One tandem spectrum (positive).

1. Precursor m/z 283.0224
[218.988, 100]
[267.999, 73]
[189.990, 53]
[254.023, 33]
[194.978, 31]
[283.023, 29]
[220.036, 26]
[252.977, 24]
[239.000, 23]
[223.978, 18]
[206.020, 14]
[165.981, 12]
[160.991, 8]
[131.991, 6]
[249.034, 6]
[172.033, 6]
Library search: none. Ranked ion formulas (unconfirmed): C7H11N2O8S+, score 0.08. Retention 572 s.

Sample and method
Organism or sample type: Burkholderia cenocepacia
Acquired on: impact II
This injection: genotype: hmgA mutant (pyomelanin-producing); extract: C18 SPE; method: positive mode, impact II; strain: K56-2; medium: M9 minimal medium
Data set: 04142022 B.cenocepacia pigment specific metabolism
